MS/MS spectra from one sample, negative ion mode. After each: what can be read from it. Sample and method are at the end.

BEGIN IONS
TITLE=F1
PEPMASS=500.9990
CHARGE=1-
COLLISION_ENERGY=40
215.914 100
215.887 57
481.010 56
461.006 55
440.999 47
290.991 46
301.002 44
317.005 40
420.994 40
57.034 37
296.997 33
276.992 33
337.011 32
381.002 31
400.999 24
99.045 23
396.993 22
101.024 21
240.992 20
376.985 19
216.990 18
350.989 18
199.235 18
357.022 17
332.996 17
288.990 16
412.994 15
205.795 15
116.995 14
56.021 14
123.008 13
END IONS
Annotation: Formula: undetermined. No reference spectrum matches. The spectrum may be mixed. RT 396 s.

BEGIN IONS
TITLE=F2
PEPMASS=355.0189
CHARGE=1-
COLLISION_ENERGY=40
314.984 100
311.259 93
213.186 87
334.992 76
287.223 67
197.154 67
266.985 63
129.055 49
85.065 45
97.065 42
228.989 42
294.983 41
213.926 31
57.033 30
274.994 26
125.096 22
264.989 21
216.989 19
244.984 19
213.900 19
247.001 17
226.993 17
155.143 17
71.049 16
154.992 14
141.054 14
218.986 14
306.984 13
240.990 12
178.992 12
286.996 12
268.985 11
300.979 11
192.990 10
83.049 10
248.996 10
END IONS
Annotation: Formula: undetermined. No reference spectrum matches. The spectrum may be mixed. RT 390 s.

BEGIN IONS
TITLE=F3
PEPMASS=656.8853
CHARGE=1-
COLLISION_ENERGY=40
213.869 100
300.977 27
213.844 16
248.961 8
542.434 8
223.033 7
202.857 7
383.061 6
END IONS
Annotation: Reads as inorganic or metal-containing ion. Estimated probability 0.65. RT 391 s.

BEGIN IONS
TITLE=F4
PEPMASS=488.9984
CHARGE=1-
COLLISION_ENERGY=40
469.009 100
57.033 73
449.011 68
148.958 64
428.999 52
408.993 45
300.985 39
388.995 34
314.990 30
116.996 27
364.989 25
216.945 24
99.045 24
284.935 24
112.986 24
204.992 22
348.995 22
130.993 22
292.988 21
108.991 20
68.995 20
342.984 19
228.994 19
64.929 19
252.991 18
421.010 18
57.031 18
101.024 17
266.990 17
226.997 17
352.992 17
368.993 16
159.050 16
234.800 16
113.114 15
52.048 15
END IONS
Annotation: Formula: undetermined. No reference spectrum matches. The spectrum may be mixed. RT 390 s.

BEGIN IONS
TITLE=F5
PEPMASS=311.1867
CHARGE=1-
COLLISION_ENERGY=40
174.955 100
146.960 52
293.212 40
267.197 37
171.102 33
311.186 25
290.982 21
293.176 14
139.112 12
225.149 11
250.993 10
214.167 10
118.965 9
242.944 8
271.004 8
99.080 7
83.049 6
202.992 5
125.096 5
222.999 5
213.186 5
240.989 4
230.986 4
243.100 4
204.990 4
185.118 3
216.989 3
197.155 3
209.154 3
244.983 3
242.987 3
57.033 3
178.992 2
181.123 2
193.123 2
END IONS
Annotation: Best ion formula, uncertain: C17H27O5-. Another ion of the same compound would help confirm this. The spectrum may be mixed. RT 392 s.

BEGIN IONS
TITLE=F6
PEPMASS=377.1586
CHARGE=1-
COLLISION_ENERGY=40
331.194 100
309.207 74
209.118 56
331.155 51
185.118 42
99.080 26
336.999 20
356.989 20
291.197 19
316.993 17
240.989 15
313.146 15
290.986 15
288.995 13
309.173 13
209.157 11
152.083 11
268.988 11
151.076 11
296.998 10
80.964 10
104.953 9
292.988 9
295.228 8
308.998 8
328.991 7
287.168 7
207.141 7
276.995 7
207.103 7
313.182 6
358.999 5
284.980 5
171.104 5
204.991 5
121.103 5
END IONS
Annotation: The ion is C18H24F3O5-. Another ion of the same compound would help confirm this. The spectrum may be mixed. RT 396 s.

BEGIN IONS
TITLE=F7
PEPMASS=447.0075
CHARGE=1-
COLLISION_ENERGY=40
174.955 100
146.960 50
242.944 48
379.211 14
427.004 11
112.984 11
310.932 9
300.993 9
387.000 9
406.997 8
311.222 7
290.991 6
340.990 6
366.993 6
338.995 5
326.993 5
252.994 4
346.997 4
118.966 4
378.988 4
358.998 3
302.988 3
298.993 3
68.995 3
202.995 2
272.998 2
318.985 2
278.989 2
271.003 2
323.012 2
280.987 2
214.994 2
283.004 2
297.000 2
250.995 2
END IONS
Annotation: Reads as inorganic or metal-containing ion. Estimated probability 0.80. The spectrum may be mixed. RT 393 s.

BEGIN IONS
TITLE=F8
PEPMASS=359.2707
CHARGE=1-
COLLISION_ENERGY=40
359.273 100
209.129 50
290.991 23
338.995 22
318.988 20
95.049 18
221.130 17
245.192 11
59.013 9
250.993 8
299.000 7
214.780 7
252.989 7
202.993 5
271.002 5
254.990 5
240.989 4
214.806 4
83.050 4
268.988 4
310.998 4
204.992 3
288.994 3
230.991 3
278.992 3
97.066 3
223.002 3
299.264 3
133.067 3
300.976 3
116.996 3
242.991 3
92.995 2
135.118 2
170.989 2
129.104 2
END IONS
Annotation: Formula: undetermined. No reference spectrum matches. The spectrum may be mixed. RT 394 s.

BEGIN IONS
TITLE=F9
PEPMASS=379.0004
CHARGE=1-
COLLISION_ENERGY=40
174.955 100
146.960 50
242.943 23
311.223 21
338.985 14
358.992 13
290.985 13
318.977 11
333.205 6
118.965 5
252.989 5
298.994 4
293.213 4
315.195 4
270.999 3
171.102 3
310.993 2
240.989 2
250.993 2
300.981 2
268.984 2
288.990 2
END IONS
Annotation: Reads as inorganic or metal-containing ion. Estimated probability 0.80. The spectrum may be mixed. RT 397 s.

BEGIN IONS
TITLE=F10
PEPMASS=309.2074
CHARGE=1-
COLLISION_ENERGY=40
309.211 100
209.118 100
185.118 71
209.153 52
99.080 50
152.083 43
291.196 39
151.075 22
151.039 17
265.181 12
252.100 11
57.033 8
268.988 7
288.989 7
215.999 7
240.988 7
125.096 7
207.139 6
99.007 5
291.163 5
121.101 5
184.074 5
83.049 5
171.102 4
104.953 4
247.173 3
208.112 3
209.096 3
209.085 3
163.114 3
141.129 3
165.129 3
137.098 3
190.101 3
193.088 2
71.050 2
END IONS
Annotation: Formula: undetermined. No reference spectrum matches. RT 396 s.

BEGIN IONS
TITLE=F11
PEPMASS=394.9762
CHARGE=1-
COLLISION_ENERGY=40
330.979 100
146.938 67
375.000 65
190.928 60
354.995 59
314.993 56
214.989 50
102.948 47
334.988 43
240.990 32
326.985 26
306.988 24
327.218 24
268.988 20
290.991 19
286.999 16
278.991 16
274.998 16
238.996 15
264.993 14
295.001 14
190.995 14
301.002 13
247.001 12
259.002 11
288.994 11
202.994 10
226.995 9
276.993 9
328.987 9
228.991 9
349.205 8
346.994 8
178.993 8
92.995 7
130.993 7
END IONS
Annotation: Reads as iron adduct ion (FeC14H13NO7S-). Estimated probability 0.54. The spectrum may be mixed. RT 395 s.

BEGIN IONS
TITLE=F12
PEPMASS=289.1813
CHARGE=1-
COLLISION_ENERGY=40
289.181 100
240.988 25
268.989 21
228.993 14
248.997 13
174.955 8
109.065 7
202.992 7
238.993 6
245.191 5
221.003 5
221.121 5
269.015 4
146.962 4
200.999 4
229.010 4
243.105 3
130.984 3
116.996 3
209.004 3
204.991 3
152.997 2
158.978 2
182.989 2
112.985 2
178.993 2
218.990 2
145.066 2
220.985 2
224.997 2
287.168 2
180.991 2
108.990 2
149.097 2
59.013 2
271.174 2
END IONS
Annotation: Formula: undetermined. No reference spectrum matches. The spectrum may be mixed. RT 395 s.

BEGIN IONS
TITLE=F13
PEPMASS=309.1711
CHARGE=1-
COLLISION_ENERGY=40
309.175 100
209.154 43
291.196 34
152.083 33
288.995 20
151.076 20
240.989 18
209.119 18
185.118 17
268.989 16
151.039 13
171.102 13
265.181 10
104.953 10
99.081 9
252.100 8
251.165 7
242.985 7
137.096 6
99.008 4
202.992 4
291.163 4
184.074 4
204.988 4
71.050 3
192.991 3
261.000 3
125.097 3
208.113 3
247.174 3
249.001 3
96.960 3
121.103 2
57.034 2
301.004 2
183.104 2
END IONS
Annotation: Formula: undetermined. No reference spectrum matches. The spectrum may be mixed. RT 395 s.

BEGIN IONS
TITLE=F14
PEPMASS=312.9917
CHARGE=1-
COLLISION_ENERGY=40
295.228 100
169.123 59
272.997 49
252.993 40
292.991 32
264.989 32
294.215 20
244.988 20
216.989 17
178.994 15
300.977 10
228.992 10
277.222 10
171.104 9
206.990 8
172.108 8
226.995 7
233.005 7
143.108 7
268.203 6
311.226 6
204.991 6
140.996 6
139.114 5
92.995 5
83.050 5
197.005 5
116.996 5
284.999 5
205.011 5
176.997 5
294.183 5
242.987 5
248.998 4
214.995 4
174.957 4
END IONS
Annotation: Formula: undetermined. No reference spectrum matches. The spectrum may be mixed. RT 396 s.

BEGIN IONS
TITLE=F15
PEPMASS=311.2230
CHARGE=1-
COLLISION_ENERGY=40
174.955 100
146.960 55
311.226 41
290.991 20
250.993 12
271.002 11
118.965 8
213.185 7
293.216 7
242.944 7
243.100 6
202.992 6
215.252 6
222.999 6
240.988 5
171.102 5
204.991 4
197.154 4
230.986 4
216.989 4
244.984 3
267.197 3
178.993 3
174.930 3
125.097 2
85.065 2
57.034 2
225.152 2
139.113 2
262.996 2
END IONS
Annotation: The ion is C18H31O4-. This scan alone may not settle the call. Some main peaks are unassigned, so the spectrum may be mixed. The spectrum may be mixed. RT 390 s.

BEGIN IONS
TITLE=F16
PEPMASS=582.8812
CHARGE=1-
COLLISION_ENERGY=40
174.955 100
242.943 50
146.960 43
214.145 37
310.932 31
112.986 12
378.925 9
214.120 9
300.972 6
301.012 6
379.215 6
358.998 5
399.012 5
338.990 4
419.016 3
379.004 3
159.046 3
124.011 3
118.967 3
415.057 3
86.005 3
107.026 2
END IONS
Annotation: Reads as inorganic or metal-containing ion. Estimated probability 0.80. The spectrum may be mixed. RT 394 s.

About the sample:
Organism: Triticum aestivum
MS platform: Thermo Q Exactive HF-X Orbitrap
Study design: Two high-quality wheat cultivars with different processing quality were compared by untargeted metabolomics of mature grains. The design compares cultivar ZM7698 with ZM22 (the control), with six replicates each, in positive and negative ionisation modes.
Method: negative polarity, C18
Extract: 80% methanol
Strain: Zhengmai 7698
Material: grain
Sample metadata: cultivar: ZM7698
Dataset: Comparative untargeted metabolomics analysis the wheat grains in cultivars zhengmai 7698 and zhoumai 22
